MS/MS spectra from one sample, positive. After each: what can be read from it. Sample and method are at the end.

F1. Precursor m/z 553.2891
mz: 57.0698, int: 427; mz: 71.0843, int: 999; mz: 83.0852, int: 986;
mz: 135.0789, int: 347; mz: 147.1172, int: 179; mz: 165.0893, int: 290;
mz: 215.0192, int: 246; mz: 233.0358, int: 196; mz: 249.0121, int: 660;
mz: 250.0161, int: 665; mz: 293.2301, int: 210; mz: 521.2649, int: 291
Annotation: Losses from the precursor: CH4O to 521.2649. Small ions: 147.1172 C11H15+, 83.0852 C6H11+, 57.0698 C4H9+. tR 20.1 min.

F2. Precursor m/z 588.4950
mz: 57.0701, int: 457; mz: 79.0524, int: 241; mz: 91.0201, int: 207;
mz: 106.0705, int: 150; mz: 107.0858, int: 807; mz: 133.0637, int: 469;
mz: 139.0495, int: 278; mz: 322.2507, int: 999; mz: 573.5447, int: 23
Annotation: Small ions: 139.0495 C6H7N2O2+, 107.0858 C8H11+, 57.0701 C4H9+. tR 20.1 min.

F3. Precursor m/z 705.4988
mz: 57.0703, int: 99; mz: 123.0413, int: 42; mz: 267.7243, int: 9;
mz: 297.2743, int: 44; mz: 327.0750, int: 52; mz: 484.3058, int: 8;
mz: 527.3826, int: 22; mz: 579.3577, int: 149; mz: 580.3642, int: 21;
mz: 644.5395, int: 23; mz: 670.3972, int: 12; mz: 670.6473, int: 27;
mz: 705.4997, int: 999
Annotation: Best ion formula, uncertain: C45H70O4P+. This scan alone may not settle the call. tR 20.1 min.
Peaks: 57.0703 C4H9+; 579.3577 C36H52O4P+; 580.3642 C36H53O4P+•; 705.4997 precursor
Ranked candidates for C45H69O4P [M+H]+: tris(2-nonylphenyl) phosphate, CCCCCCCCCc1ccccc1OP(=O)(Oc1ccccc1CCCCCCCCC)Oc1ccccc1CCCCCCCCC: 0.11; tris(4-nonylphenyl) phosphate, CCCCCCCCCc1ccc(OP(=O)(Oc2ccc(CCCCCCCCC)cc2)Oc2ccc(CCCCCCCCC)cc2)cc1: 0.04; (3-nonylphenyl) bis(4-nonylphenyl) phosphate, CCCCCCCCCc1ccc(OP(=O)(Oc2ccc(CCCCCCCCC)cc2)Oc2cccc(CCCCCCCCC)c2)cc1: 0.03; other: 0.82

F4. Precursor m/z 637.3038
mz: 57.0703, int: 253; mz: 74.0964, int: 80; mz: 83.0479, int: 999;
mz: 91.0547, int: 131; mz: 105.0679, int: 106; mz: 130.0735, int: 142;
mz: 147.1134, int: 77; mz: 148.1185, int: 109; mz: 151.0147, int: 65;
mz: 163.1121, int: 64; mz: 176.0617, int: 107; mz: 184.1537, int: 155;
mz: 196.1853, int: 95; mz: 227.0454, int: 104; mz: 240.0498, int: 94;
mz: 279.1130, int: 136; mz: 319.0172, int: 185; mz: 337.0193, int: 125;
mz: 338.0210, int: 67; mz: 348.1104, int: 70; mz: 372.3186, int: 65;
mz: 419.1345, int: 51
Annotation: Tentatively Neomycin, NCC1OC(OC2C(CO)OC(OC3C(O)C(N)CC(N)C3OC3OC(CN)C(O)C(O)C3N)C2O)C(N)C(O)C1O or a related isomer (C23H46N6O13, [M+Na]+). Class: Organooxygen compounds. tR 20.1 min.
Peaks: 57.0703 C4H9+; 74.0964 C4H12N+; 91.0547 C7H7+; 163.1121 C11H15O+; 184.1537 C6H19N5Na+
Ranked candidates for C23H46N6O13 [M+Na]+: Neomycin, NCC1OC(OC2C(CO)OC(OC3C(O)C(N)CC(N)C3OC3OC(CN)C(O)C(O)C3N)C2O)C(N)C(O)C1O: 0.57; other: 0.43

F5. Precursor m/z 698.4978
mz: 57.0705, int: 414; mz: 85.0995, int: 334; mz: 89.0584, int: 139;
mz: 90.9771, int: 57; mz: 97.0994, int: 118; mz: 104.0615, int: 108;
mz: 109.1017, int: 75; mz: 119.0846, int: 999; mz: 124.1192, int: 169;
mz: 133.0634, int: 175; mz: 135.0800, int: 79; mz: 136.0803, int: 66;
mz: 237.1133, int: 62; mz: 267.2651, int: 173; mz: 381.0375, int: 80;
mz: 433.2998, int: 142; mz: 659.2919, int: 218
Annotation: Small ions: 119.0846 C9H11+, 109.1017 C8H13+, 57.0705 C4H9+. tR 20.1 min.

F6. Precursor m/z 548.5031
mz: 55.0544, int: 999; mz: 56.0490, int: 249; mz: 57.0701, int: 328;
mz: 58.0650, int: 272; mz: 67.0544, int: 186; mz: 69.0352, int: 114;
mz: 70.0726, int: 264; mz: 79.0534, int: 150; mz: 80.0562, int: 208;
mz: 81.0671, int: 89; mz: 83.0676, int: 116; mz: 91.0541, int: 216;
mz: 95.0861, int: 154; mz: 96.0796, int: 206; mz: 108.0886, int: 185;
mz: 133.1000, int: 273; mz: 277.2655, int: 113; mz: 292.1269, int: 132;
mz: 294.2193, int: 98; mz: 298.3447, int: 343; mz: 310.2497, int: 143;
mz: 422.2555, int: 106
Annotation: Likely formula C35H65NO3 ([M+H]+, ion C35H66NO3+). This scan alone may not settle the call. tR 20.1 min.
Peaks: 55.0544 C4H7+; 56.0490 C3H6N+; 57.0701 C4H9+; 58.0650 C3H8N+; 67.0544 C5H7+; 79.0534 C6H7+; 91.0541 C7H7+; 95.0861 C7H11+; 298.3447 C20H44N+

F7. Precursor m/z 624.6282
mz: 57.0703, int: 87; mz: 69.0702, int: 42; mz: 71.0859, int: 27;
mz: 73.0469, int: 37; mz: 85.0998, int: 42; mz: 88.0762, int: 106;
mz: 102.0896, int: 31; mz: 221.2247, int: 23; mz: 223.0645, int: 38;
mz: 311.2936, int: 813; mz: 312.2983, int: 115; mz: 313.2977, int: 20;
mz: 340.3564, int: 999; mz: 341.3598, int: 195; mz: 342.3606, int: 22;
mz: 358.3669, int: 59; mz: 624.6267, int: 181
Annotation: Likely 2-[2-hydroxyethyl(octadecyl)amino]ethyl octadecanoate, CCCCCCCCCCCCCCCCCCN(CCO)CCOC(=O)CCCCCCCCCCCCCCCCC or a close isomer (C40H81NO3, [M+H]+). Class: Fatty Acyls. tR 20.1 min.
Peaks: 57.0703 C4H9+; 69.0702 C5H9+; 88.0762 C4H10NO+; 311.2936 C20H39O2+; 340.3564 C22H46NO+; 358.3669 C22H48NO2+; 624.6267 precursor
Ranked candidates for C40H81NO3 [M+H]+: 2-[2-hydroxyethyl(octadecyl)amino]ethyl octadecanoate, CCCCCCCCCCCCCCCCCCN(CCO)CCOC(=O)CCCCCCCCCCCCCCCCC: 0.70; other: 0.30

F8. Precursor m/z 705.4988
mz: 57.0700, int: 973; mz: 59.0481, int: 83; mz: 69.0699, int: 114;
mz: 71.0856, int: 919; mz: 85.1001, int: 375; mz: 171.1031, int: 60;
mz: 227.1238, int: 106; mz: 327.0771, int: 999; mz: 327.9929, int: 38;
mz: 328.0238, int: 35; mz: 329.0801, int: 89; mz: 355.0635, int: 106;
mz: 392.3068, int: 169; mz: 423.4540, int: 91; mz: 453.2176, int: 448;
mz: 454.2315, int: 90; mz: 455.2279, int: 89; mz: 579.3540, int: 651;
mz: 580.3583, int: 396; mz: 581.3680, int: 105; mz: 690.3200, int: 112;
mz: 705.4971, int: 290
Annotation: Best ion formula, uncertain: C45H70O4P+. tR 20.1 min.
Peaks: 57.0700 C4H9+; 59.0481 C3H7O+; 69.0699 C5H9+; 71.0856 C5H11+; 85.1001 C6H13+; 327.0771 C18H16O4P+; 423.4540 C29H59O+; 453.2176 C27H34O4P+; 705.4971 precursor
Ranked candidates for C45H69O4P [M+H]+: tris(4-nonylphenyl) phosphate, CCCCCCCCCc1ccc(OP(=O)(Oc2ccc(CCCCCCCCC)cc2)Oc2ccc(CCCCCCCCC)cc2)cc1: 0.09; tris(2-nonylphenyl) phosphate, CCCCCCCCCc1ccccc1OP(=O)(Oc1ccccc1CCCCCCCCC)Oc1ccccc1CCCCCCCCC: 0.08; tris[2-(7-methyloctyl)phenyl] phosphate, CC(C)CCCCCCc1ccccc1OP(=O)(Oc1ccccc1CCCCCCC(C)C)Oc1ccccc1CCCCCCC(C)C: 0.04; other: 0.79

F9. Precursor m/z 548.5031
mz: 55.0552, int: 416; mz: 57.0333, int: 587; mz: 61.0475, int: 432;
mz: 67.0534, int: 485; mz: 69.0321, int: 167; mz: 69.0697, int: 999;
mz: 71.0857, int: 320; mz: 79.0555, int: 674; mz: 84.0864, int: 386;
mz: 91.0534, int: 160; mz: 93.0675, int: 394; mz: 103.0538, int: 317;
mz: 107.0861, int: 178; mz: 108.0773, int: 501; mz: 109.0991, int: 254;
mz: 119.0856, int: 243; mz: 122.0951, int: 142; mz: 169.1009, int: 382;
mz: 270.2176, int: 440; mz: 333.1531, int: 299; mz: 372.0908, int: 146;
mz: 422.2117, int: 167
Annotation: Best ion formula, uncertain: C35H66NO3+. This scan alone may not settle the call. tR 20.0 min.

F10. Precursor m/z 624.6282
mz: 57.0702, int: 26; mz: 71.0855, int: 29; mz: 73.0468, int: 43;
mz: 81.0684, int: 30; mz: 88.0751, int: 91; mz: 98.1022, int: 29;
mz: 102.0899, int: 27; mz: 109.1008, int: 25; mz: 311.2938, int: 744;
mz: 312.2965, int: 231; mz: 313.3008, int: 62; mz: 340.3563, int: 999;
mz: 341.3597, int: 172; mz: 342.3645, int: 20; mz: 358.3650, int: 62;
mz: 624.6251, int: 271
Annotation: Likely 2-[2-hydroxyethyl(octadecyl)amino]ethyl octadecanoate, CCCCCCCCCCCCCCCCCCN(CCO)CCOC(=O)CCCCCCCCCCCCCCCCC or a close isomer (C40H81NO3, [M+H]+). Class: Fatty Acyls. tR 20.1 min.
Peaks: 88.0751 C4H10NO+; 311.2938 C20H39O2+; 340.3563 C22H46NO+; 624.6251 precursor
Ranked candidates for C40H81NO3 [M+H]+: 2-[2-hydroxyethyl(octadecyl)amino]ethyl octadecanoate, CCCCCCCCCCCCCCCCCCN(CCO)CCOC(=O)CCCCCCCCCCCCCCCCC: 0.70; other: 0.30

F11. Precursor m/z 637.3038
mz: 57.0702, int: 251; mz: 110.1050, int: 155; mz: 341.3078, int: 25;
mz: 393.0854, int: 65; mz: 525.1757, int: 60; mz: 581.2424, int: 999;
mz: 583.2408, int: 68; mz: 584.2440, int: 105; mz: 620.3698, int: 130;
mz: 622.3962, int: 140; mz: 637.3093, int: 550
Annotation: Losses from the precursor: C4H8 to 581.2424. Small ions: 57.0702 C4H9+. tR 20.1 min.

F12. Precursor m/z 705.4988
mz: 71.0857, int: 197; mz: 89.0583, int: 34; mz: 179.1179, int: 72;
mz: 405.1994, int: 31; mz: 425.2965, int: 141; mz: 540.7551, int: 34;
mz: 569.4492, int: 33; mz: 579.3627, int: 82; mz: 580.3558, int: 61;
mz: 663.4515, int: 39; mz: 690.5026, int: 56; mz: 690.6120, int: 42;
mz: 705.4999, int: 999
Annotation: Best ion formula, uncertain: C45H70O4P+. tR 20.1 min.
Peaks: 71.0857 C5H11+; 579.3627 C36H52O4P+; 663.4515 C42H64O4P+; 705.4999 precursor
Ranked candidates for C45H69O4P [M+H]+: tris(2-nonylphenyl) phosphate, CCCCCCCCCc1ccccc1OP(=O)(Oc1ccccc1CCCCCCCCC)Oc1ccccc1CCCCCCCCC: 0.17; (3-nonylphenyl) bis(4-nonylphenyl) phosphate, CCCCCCCCCc1ccc(OP(=O)(Oc2ccc(CCCCCCCCC)cc2)Oc2cccc(CCCCCCCCC)c2)cc1: 0.04; tris(4-nonylphenyl) phosphate, CCCCCCCCCc1ccc(OP(=O)(Oc2ccc(CCCCCCCCC)cc2)Oc2ccc(CCCCCCCCC)cc2)cc1: 0.04; tris(3-nonylphenyl) phosphate, CCCCCCCCCc1cccc(OP(=O)(Oc2cccc(CCCCCCCCC)c2)Oc2cccc(CCCCCCCCC)c2)c1: 0.03; other: 0.72

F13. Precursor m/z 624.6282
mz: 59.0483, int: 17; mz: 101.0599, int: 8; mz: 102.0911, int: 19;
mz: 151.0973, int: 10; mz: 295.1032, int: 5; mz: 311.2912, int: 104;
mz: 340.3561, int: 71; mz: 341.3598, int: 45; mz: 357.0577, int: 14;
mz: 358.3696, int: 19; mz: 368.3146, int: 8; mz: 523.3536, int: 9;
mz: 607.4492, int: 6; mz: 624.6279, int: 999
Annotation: Composition C40H82NO3+; not identified further. This scan alone may not settle the call. tR 20.1 min.

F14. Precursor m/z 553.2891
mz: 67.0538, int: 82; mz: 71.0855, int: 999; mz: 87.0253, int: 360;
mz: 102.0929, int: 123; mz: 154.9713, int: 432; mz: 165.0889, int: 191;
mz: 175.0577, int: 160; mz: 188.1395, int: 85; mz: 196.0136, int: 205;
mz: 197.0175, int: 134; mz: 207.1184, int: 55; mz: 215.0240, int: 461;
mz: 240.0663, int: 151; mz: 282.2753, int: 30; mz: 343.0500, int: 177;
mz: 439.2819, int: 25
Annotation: Small ions: 71.0855 C5H11+, 67.0538 C5H7+. tR 20.0 min.

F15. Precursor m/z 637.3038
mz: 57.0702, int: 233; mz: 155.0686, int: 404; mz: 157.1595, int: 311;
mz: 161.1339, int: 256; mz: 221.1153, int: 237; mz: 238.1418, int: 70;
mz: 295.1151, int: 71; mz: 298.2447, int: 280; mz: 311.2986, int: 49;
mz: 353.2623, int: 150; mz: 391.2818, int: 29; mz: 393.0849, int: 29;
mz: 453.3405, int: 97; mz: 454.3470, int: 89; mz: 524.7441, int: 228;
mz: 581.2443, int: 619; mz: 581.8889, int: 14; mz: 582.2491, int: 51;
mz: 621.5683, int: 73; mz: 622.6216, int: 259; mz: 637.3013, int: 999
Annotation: Best ion formula, uncertain: C23H46N6NaO13+. This scan alone may not settle the call. tR 20.0 min.
Peaks: 57.0702 C4H9+; 157.1595 C10H21O+; 238.1418 C11H21NNaO3+; 637.3013 precursor

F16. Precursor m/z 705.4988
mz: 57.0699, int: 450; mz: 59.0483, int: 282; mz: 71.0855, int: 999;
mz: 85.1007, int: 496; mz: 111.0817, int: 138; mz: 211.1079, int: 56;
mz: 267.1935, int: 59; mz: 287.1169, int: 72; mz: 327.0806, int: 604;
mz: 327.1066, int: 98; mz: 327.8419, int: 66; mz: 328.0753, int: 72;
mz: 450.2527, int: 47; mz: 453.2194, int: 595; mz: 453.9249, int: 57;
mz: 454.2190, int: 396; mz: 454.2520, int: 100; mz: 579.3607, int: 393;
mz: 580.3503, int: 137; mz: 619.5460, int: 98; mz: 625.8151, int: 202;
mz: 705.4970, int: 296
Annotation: Best ion formula, uncertain: C45H70O4P+. tR 20.1 min.
Peaks: 57.0699 C4H9+; 59.0483 C3H7O+; 71.0855 C5H11+; 85.1007 C6H13+; 211.1079 C8H20O4P+; 453.2194 C27H34O4P+; 579.3607 C36H52O4P+; 705.4970 precursor
Ranked candidates for C45H69O4P [M+H]+: tris(4-nonylphenyl) phosphate, CCCCCCCCCc1ccc(OP(=O)(Oc2ccc(CCCCCCCCC)cc2)Oc2ccc(CCCCCCCCC)cc2)cc1: 0.09; tris(2-nonylphenyl) phosphate, CCCCCCCCCc1ccccc1OP(=O)(Oc1ccccc1CCCCCCCCC)Oc1ccccc1CCCCCCCCC: 0.08; tris[2-(7-methyloctyl)phenyl] phosphate, CC(C)CCCCCCc1ccccc1OP(=O)(Oc1ccccc1CCCCCCC(C)C)Oc1ccccc1CCCCCCC(C)C: 0.04; other: 0.79

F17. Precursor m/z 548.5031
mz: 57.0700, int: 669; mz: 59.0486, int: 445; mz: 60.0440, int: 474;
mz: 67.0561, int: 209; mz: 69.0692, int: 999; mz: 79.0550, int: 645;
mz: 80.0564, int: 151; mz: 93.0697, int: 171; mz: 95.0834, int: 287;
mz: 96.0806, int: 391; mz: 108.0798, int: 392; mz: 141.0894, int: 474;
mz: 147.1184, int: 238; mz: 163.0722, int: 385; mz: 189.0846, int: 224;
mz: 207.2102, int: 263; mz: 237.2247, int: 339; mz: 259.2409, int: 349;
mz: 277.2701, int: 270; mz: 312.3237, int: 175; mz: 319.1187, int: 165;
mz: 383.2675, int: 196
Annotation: Best ion formula, uncertain: C35H66NO3+. tR 20.1 min.
Peaks: 57.0700 C4H9+; 59.0486 C3H7O+; 69.0692 C5H9+; 79.0550 C6H7+; 93.0697 C7H9+; 207.2102 C15H27+; 259.2409 C19H31+; 312.3237 C20H42NO+

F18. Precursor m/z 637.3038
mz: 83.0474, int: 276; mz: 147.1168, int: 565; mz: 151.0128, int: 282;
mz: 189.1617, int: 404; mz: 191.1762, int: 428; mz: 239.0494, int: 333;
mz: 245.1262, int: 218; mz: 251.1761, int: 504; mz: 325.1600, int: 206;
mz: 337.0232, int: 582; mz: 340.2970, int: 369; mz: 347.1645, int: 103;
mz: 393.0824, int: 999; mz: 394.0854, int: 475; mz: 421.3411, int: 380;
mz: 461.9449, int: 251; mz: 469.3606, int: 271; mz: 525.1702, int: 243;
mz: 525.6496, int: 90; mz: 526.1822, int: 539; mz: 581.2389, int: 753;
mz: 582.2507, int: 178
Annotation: Best ion formula, uncertain: C23H46N6NaO13+. This scan alone may not settle the call. tR 20.1 min.
Peaks: 83.0474 C3H8NaO+; 147.1168 C11H15+; 245.1262 C12H18N2NaO2+; 581.2389 C19H38N6NaO13+

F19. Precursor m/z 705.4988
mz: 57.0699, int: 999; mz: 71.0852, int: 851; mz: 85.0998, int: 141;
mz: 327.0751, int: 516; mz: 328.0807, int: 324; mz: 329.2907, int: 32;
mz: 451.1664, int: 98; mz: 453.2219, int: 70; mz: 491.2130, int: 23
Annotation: Best ion formula, uncertain: C45H70O4P+. This scan alone may not settle the call. tR 20.1 min.
Peaks: 57.0699 C4H9+; 71.0852 C5H11+
Ranked candidates for C45H69O4P [M+H]+: tris(2-nonylphenyl) phosphate, CCCCCCCCCc1ccccc1OP(=O)(Oc1ccccc1CCCCCCCCC)Oc1ccccc1CCCCCCCCC: 0.11; tris(4-nonylphenyl) phosphate, CCCCCCCCCc1ccc(OP(=O)(Oc2ccc(CCCCCCCCC)cc2)Oc2ccc(CCCCCCCCC)cc2)cc1: 0.04; (3-nonylphenyl) bis(4-nonylphenyl) phosphate, CCCCCCCCCc1ccc(OP(=O)(Oc2ccc(CCCCCCCCC)cc2)Oc2cccc(CCCCCCCCC)c2)cc1: 0.03; other: 0.82

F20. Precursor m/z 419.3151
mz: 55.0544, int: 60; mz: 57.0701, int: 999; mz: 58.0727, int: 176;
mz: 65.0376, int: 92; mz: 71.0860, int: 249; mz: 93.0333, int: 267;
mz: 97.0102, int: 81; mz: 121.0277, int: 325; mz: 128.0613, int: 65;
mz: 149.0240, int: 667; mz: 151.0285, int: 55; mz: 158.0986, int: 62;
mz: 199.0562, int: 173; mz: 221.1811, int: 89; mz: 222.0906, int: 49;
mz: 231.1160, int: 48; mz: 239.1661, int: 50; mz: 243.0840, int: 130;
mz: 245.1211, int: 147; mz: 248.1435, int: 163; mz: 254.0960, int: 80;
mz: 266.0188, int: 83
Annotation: Tentatively Diisononyl phthalate, CC(C)CCCCCCOC(=O)c1ccccc1C(=O)OCCCCCCC(C)C or a related isomer (C26H42O4, [M+H]+). Class: Benzene and substituted derivatives. tR 20.1 min.
Peaks: 55.0544 C4H7+; 57.0701 C4H9+; 65.0376 C5H5+; 71.0860 C5H11+; 93.0333 C6H5O+; 121.0277 C7H5O2+; 149.0240 C8H5O3+
Ranked candidates for C26H42O4 [M+H]+: Diisononyl phthalate, CC(C)CCCCCCOC(=O)c1ccccc1C(=O)OCCCCCCC(C)C: 0.56; CC(C)CCCCCCCOC(=O)c1ccccc1C(=O)OCCCCCC(C)C: 0.06; Dinonyl phthalate, CCCCCCCCCOC(=O)c1ccccc1C(=O)OCCCCCCCCC: 0.05; Bis(3,5,5-trimethylhexyl) phthalate, CC(CCOC(=O)c1ccccc1C(=O)OCCC(C)CC(C)(C)C)CC(C)(C)C: 0.05; CC(C)CCCCCCCCOC(=O)c1ccccc1C(=O)OCCCCC(C)C: 0.04; other: 0.24

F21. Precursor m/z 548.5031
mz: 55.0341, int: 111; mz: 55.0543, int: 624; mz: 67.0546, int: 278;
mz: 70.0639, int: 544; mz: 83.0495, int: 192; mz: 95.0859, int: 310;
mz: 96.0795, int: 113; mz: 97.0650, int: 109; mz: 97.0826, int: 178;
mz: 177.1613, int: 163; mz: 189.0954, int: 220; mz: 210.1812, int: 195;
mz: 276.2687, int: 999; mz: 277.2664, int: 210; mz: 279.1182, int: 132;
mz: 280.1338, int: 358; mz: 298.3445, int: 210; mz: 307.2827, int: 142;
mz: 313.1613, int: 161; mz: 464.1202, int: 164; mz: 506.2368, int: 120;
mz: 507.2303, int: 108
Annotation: Best ion formula, uncertain: C35H66NO3+. tR 20.0 min.

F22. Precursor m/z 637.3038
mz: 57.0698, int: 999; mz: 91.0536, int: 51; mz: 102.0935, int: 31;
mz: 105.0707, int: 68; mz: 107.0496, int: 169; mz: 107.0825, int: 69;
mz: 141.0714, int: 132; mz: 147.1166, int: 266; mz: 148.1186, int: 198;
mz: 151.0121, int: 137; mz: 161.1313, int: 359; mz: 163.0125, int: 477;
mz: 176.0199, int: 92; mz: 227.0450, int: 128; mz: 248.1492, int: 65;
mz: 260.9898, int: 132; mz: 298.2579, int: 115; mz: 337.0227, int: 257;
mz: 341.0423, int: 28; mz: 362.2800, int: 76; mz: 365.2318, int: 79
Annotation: Tentatively Neomycin, NCC1OC(OC2C(CO)OC(OC3C(O)C(N)CC(N)C3OC3OC(CN)C(O)C(O)C3N)C2O)C(N)C(O)C1O or a related isomer (C23H46N6O13, [M+Na]+). This scan alone may not settle the call. tR 20.0 min.
Peaks: 57.0698 C4H9+; 91.0536 C7H7+; 105.0707 C8H9+; 107.0496 C7H7O+; 147.1166 C11H15+; 161.1313 C12H17+; 362.2800 C21H36N3O2+
Ranked candidates for C23H46N6O13 [M+Na]+: Neomycin, NCC1OC(OC2C(CO)OC(OC3C(O)C(N)CC(N)C3OC3OC(CN)C(O)C(O)C3N)C2O)C(N)C(O)C1O: 0.53; other: 0.47

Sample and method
Organisms in the study include: Tolypocladium inflatum, Tolypocladium geodes, Tolypocladium cylindrosporum, Tolypocladium tundrense
Acquired on: 6545 Q-TOF LC/MS
Preparation in this study: Fungal extracts were prefractionated and further separated by HPLC; fractions analysed on an Agilent 6545 Q-TOF LC/MS.
Data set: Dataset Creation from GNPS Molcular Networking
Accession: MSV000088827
